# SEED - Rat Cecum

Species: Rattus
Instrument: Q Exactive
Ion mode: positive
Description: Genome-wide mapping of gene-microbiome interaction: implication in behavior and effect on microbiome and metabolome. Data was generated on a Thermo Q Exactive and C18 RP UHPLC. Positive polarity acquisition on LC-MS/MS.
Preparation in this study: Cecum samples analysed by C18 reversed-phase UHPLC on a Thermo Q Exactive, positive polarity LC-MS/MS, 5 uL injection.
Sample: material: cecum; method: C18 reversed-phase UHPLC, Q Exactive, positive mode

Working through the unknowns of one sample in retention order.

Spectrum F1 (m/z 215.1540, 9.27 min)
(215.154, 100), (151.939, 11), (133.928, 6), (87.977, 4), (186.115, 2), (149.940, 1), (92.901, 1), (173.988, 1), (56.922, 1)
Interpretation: Likely inorganic or metal-containing ion.

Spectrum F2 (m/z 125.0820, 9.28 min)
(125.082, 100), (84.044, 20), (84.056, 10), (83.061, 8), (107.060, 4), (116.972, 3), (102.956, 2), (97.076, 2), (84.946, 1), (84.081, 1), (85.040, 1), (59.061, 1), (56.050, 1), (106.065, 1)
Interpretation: Best ion formula, uncertain: C5H9N4+.

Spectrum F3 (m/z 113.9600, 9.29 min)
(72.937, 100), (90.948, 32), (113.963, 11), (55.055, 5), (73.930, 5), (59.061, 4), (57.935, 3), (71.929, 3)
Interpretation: Likely inorganic or metal-containing ion.

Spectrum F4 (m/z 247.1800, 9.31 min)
(247.180, 100) "C15H23N2O+ (precursor)", (188.144, 20) "C13H18N+", (176.143, 13) "C12H18N+", (148.112, 9) "C10H14N+", (228.103, 6)
Interpretation: Ion C15H23N2O+, likely [M+H]+ of C15H22N2O; structure open.
Possible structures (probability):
  N-[(1-propyl-3,4-dihydro-2H-quinolin-2-yl)methyl]acetamide, CCCN1c2ccccc2CCC1CNC(C)=O as [M+H]+, p=0.06
  Oxymatrine, O=C1CCCC2C3CCC[N+]4([O-])CCCC(CN12)C34 as [M+H-H2O]+, p=0.04
  other, p=0.90

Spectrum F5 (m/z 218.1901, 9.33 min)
(218.190, 100) "C15H24N+ (precursor)", (148.112, 14) "C10H14N+", (153.937, 10), (160.112, 9) "C11H14N+", (176.143, 7) "C12H18N+", (135.926, 4), (174.128, 4) "C12H16N+", (162.127, 3) "C11H16N+", (202.159, 2) "C14H20N+", (174.115, 2)
Interpretation: Best ion formula, uncertain: C15H24N+.
Possible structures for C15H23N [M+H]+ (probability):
  3,5,5,8,8-pentamethyl-6,7-dihydronaphthalen-2-amine, Cc1cc2c(cc1N)C(C)(C)CCC2(C)C, p=0.21
  Myrmicarin 217, CCCc1c(CC)c2n3c1CCC3CCC2, p=0.15
  other, p=0.64

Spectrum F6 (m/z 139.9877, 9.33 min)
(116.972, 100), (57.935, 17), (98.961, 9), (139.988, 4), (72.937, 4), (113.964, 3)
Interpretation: Likely inorganic or metal-containing ion. This scan alone may not settle the call.

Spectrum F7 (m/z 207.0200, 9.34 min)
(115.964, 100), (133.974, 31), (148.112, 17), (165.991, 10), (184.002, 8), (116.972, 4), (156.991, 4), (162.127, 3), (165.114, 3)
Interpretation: Likely inorganic or metal-containing ion. This scan alone may not settle the call.

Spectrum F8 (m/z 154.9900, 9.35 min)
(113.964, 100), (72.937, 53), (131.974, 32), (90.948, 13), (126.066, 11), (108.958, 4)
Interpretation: Likely inorganic or metal-containing ion.
